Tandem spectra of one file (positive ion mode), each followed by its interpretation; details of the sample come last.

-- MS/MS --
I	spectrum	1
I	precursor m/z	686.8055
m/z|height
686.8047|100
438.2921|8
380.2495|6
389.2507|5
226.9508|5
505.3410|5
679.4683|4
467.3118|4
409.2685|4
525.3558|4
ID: Reads as inorganic or metal-containing ion. A better scan would help confirm this. Confidence 0.77. Observed at 11.9 min.

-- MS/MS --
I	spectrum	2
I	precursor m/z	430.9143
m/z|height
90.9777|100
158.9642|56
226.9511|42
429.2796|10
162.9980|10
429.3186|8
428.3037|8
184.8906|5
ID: Probably not a sample metabolite as such: salt cluster ion, C6H6O12Na7+. Confidence 0.84. Observed at 11.1 min.

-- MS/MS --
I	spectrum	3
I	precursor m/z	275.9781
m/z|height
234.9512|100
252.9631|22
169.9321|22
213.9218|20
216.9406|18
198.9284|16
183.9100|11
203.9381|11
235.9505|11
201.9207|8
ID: Reads as inorganic or metal-containing ion. Confidence 0.80. Observed at 12.5 min.

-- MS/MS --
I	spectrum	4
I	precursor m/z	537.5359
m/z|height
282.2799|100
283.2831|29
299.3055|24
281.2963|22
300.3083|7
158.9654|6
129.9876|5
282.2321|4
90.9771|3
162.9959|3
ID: Main product ions: 299.3055 C18H39N2O+, 282.2799 C18H36NO+, 281.2963 C18H37N2+. Tentatively N-[2-(hexadecanoylamino)ethyl]hexadecanamide, CCCCCCCCCCCCCCCC(=O)NCCNC(=O)CCCCCCCCCCCCCCC or a related isomer (C34H68N2O2, [M+H]+). Class: Fatty Acyls. Confidence 0.68. Observed at 11.7 min.
Possible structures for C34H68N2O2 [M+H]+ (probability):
  N-[2-(hexadecanoylamino)ethyl]hexadecanamide, CCCCCCCCCCCCCCCC(=O)NCCNC(=O)CCCCCCCCCCCCCCC: 0.68
  something else: 0.32

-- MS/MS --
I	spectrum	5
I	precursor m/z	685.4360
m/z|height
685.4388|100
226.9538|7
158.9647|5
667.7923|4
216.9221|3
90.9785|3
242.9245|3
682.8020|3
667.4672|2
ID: Ion formula probably C42H63NaO4P+. This ion alone may not settle the call. Observed at 11.6 min.

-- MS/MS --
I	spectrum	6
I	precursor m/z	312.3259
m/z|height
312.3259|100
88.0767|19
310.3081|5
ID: Likely formula C20H41NO ([M+H]+, ion C20H42NO+). A better scan would help confirm this. Confidence 0.90. Observed at 9.1 min.
Possible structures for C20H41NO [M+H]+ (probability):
  4-hexadecylmorpholine, CCCCCCCCCCCCCCCCN1CCOCC1: 0.07
  Icosanamide, CCCCCCCCCCCCCCCCCCCC(N)=O: 0.03
  N-hexadecyl-2-methylpropanamide, CCCCCCCCCCCCCCCCNC(=O)C(C)C: 0.03
  something else: 0.87

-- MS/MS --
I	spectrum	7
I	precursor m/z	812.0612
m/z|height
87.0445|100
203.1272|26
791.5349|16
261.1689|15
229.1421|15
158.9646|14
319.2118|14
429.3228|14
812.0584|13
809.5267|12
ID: Low-mass fragments fit 87.0445 C4H7O2+. No confident formula. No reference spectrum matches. Observed at 10.3 min.

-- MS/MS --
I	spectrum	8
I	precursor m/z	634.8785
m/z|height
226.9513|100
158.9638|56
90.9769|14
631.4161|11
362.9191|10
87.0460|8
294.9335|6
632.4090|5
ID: Reads as inorganic or metal-containing ion. Confidence 0.80. Observed at 11.5 min.

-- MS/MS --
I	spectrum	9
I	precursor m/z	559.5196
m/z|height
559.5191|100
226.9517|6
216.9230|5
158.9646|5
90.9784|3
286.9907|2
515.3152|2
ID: Reads as inorganic or metal-containing ion. Confidence 0.80. Observed at 11.6 min.

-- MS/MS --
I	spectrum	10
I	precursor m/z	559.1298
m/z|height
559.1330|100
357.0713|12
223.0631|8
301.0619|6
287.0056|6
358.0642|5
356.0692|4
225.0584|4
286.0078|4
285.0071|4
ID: Reads as siloxane background ion. A better scan would help confirm this. Confidence 0.93. Observed at 8.7 min.

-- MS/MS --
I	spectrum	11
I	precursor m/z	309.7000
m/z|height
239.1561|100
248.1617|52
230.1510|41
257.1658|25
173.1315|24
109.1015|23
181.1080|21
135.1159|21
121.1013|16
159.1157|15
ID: Low-mass fragments fit 109.1015 C8H13+. No confident formula. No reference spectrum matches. Observed at 7.7 min.

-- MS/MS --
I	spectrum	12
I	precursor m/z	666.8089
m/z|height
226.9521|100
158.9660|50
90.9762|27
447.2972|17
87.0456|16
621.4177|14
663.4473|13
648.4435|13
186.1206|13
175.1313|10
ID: Reads as inorganic or metal-containing ion. Confidence 0.80. Observed at 11.5 min.

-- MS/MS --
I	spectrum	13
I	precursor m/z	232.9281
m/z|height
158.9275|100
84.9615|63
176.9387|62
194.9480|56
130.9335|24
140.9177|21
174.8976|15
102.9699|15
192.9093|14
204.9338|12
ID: Reads as inorganic or metal-containing ion. Confidence 0.80. Observed at 12.3 min.

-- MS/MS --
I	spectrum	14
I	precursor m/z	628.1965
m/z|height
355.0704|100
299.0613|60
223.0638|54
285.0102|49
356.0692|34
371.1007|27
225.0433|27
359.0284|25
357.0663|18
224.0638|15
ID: Reads as siloxane background ion. Confidence 0.95. Observed at 9.2 min.

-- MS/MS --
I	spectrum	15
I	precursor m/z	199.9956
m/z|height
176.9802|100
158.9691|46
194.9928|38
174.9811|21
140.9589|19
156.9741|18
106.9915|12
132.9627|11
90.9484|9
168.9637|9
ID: Reads as inorganic or metal-containing ion. Confidence 0.80. Observed at 12.4 min.

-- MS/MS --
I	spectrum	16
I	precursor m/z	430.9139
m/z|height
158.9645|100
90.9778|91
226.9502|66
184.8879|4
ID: Probably not a sample metabolite as such: salt cluster ion, C6H6O12Na7+. Confidence 0.84. Observed at 12.2 min.

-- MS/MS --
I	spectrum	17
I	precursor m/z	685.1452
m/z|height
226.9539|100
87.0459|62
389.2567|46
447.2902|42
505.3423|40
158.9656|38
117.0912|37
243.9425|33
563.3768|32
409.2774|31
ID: Reads as inorganic or metal-containing ion. A better scan would help confirm this. Confidence 0.75. Observed at 11.8 min.

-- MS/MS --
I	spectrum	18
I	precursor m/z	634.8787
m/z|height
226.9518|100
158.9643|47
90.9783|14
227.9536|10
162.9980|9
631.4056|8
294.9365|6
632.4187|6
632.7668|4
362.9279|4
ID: Reads as inorganic or metal-containing ion. Confidence 0.80. Observed at 12.0 min.

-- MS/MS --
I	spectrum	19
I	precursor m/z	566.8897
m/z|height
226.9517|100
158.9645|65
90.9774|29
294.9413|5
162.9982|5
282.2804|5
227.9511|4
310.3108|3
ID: Reads as inorganic or metal-containing ion. Confidence 0.80. Observed at 11.9 min.

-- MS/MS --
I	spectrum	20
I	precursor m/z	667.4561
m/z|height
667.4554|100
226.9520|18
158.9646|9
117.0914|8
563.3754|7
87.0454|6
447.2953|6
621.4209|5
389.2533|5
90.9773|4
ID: Low-mass fragments fit 117.0914 C6H13O2+. No confident formula. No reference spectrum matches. Observed at 11.6 min.

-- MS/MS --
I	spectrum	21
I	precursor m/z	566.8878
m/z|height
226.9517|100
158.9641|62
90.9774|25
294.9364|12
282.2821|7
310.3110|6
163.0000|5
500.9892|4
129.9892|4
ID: Reads as inorganic or metal-containing ion. Confidence 0.80. Observed at 11.4 min.

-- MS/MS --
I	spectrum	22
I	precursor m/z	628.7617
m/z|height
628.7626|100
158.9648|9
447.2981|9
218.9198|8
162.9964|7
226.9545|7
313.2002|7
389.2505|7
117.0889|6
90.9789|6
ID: Reads as inorganic or metal-containing ion. A better scan would help confirm this. Confidence 0.78. Observed at 10.9 min.

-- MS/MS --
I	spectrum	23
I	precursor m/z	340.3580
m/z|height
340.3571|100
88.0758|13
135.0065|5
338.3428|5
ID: Likely formula C22H45NO ([M+H]+, ion C22H46NO+). Confidence 0.79. Observed at 9.7 min.
Possible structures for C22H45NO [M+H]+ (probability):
  4-octadecylmorpholine, CCCCCCCCCCCCCCCCCCN1CCOCC1: 0.12
  something else: 0.88

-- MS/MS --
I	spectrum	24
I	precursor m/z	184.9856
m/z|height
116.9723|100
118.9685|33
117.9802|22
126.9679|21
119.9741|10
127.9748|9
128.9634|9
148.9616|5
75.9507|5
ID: Reads as inorganic or metal-containing ion. Confidence 0.80. Observed at 10.8 min.

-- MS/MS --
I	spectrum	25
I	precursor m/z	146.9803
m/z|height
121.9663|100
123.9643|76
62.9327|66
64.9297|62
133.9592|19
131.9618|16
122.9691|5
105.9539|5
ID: Reads as inorganic or metal-containing ion. Confidence 0.80. Observed at 12.2 min.

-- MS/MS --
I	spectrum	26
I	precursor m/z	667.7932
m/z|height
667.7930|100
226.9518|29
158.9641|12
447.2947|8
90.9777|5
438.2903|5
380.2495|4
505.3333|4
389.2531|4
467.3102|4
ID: Reads as inorganic or metal-containing ion. A better scan would help confirm this. Confidence 0.77. Observed at 11.5 min.

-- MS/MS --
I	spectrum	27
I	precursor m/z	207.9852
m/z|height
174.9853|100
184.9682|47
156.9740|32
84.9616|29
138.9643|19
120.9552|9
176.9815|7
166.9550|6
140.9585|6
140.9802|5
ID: Reads as inorganic or metal-containing ion. Confidence 0.80. Observed at 12.5 min.

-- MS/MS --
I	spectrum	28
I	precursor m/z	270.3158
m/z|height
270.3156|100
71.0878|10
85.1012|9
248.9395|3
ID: Composition C18H40N+; not identified further. Observed at 7.6 min.

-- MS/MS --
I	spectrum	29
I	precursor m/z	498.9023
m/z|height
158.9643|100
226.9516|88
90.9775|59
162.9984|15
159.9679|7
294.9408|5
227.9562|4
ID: Probably not a sample metabolite as such: salt cluster ion, C7H3O10F6Na6+. Confidence 0.96. Observed at 11.9 min.

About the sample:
Organism: Mus musculus
Mass spectrometer: maXis
Preparation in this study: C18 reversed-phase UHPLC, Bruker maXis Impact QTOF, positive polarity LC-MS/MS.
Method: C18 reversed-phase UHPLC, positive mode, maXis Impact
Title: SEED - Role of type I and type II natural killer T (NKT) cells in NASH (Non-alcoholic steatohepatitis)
Keywords: metabolomics, Non-alcoholic steatohepatitis
Accession: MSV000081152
